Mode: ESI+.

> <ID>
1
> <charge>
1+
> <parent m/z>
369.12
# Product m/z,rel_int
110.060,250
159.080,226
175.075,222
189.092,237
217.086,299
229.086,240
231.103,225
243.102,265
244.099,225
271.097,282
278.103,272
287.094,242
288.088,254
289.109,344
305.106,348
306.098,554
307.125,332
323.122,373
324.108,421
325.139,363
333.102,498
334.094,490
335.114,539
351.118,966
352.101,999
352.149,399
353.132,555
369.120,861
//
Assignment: Reads as metal adduct ion. Estimated probability 0.52. Elutes at 2.1 min.

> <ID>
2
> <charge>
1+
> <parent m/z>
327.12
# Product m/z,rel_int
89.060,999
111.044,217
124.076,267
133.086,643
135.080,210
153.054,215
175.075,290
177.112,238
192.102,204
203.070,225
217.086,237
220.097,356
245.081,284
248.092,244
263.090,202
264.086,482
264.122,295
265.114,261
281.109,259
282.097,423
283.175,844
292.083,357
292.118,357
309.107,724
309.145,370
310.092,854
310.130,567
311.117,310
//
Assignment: By mass alone: 89.060 C4H9O2+. No confident formula. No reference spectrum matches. Elutes at 2.0 min.

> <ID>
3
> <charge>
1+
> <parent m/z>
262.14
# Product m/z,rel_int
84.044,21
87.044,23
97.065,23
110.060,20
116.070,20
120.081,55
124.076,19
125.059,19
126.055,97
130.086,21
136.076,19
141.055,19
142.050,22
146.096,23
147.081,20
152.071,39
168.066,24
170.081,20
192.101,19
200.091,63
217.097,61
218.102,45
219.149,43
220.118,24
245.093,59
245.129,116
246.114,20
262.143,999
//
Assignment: By mass alone: 142.050 C6H8NO3+, 120.081 C8H10N+, 116.070 C5H10NO2+, 87.044 C4H7O2+, 84.044 C4H6NO+. No confident formula. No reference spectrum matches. Elutes at 2.0 min.

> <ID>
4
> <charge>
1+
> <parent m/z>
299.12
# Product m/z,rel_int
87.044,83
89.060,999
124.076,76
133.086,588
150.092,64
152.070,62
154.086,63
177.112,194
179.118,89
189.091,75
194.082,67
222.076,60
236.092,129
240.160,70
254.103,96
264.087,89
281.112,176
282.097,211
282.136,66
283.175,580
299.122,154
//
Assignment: Probably not a sample metabolite as such: calcium adduct ion, CaC10H27O5S+. Estimated probability 0.58. Elutes at 2.0 min.

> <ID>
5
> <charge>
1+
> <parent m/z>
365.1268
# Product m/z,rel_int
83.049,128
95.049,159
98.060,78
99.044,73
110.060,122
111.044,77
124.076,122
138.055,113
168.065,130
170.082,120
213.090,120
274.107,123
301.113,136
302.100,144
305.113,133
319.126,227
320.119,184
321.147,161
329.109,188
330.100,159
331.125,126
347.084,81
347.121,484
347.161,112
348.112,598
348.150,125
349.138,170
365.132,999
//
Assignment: No confident formula. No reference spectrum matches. Elutes at 2.1 min.

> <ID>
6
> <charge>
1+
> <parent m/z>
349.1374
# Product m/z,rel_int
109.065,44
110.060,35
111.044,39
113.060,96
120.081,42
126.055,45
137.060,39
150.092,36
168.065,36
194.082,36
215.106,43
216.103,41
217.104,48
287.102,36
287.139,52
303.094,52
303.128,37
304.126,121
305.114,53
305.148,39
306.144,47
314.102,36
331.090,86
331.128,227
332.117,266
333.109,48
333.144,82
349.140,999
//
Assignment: By mass alone: 120.081 C8H10N+. No confident formula. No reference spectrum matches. Elutes at 1.9 min.

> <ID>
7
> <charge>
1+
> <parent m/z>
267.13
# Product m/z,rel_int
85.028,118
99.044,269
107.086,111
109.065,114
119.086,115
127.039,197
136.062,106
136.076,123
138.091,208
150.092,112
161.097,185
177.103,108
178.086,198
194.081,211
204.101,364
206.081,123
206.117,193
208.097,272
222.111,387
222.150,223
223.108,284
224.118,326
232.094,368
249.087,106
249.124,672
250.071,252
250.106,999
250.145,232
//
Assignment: Probably not a sample metabolite as such: calcium adduct ion, CaC10H27O3S+. Estimated probability 0.57. Elutes at 2.1 min.

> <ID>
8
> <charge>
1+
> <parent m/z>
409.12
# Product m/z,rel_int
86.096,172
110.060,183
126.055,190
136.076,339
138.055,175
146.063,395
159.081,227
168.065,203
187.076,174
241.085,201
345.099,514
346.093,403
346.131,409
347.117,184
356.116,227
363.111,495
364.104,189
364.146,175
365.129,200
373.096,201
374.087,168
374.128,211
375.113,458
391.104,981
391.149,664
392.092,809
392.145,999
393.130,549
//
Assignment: By mass alone: 86.096 C5H12N+. No confident formula. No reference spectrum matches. Elutes at 2.0 min.

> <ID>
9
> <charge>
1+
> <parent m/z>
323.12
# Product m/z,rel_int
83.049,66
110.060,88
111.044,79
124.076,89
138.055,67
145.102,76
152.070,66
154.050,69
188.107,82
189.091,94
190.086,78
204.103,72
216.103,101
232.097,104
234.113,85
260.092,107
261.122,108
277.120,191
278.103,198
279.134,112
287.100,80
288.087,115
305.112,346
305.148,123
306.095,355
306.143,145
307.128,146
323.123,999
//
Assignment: By mass alone: 145.102 C11H13+. No confident formula. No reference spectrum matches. Elutes at 2.0 min.

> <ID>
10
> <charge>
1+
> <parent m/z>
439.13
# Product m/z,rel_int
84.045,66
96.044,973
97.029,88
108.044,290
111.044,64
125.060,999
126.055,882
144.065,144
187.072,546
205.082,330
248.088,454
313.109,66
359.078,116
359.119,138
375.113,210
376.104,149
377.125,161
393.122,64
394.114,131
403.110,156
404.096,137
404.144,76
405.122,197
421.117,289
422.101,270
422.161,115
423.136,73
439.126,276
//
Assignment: By mass alone: 144.065 C6H10NO3+, 84.045 C4H6NO+. No confident formula. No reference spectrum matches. Elutes at 2.0 min.

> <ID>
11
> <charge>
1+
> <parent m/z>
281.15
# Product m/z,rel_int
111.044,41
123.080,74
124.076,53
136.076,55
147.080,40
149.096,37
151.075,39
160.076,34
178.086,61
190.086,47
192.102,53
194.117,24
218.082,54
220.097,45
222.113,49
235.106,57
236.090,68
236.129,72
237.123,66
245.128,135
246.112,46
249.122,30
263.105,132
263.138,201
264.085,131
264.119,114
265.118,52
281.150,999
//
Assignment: No confident formula. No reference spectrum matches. Elutes at 2.0 min.

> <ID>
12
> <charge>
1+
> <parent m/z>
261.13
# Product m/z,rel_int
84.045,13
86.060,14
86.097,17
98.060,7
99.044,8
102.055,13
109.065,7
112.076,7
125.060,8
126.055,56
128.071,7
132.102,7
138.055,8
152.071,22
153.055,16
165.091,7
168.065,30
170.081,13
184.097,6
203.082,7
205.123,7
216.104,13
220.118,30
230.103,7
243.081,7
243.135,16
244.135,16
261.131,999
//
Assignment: By mass alone: 86.097 C5H12N+, 86.060 C4H8NO+, 84.045 C4H6NO+. No confident formula. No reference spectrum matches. Elutes at 2.0 min.

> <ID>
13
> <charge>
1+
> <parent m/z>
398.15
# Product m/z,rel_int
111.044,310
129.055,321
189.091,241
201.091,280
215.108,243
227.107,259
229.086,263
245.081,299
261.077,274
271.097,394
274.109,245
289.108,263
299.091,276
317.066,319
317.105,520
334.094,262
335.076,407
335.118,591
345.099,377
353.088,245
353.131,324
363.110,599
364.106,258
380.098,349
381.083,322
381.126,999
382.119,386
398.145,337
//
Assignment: No confident formula. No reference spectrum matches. Elutes at 1.9 min.

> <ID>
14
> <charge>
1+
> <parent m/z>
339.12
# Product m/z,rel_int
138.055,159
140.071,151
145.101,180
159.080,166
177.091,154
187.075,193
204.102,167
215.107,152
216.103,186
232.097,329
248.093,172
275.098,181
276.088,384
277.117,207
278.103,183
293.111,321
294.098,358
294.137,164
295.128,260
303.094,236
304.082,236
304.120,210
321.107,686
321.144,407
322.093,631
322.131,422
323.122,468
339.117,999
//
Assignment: By mass alone: 145.101 C11H13+. No confident formula. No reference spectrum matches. Elutes at 2.1 min.

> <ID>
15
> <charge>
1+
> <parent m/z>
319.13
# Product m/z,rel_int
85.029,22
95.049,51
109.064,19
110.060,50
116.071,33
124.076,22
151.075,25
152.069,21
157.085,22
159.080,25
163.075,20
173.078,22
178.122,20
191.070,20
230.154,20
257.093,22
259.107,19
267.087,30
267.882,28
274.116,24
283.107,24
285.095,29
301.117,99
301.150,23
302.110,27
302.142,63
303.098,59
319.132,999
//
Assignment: By mass alone: 116.071 C5H10NO2+, 85.029 C4H5O2+. No confident formula. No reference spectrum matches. Elutes at 2.0 min.

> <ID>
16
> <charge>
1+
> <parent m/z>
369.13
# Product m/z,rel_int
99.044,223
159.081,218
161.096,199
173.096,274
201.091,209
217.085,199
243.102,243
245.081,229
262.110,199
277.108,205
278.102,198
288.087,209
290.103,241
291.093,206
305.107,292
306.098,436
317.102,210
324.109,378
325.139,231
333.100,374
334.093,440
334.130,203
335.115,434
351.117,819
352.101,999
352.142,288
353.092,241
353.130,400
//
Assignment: No confident formula. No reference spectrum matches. Elutes at 2.0 min.

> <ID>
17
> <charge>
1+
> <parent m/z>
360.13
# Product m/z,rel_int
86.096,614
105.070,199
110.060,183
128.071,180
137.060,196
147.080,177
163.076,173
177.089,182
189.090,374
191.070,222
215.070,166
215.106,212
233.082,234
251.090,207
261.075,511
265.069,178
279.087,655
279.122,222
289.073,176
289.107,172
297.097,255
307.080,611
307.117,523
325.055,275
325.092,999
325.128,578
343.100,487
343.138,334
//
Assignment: By mass alone: 105.070 C8H9+, 86.096 C5H12N+. No confident formula. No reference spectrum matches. Elutes at 1.9 min.

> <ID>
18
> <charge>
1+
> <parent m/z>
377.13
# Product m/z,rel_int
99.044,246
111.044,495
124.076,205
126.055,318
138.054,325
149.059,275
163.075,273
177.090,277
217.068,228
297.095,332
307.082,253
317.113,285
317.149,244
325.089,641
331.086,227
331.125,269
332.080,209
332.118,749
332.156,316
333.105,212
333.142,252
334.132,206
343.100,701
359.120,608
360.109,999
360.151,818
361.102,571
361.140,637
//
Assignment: No confident formula. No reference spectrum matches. Elutes at 2.0 min.

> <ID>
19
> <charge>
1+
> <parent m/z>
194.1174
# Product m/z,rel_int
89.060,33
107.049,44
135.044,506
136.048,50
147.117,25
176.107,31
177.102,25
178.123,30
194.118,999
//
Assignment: By mass alone: 89.060 C4H9O2+. No confident formula. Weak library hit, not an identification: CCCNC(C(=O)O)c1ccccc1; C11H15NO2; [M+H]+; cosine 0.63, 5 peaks. Elutes at 2.0 min.

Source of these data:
Source given for the study: environmental samples
MS platform: Q Exactive
Preparation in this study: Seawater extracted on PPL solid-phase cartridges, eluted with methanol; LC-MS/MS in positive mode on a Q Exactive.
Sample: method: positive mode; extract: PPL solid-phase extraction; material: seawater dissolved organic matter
Title: Marine DOM Hawaii K-Bay Survey
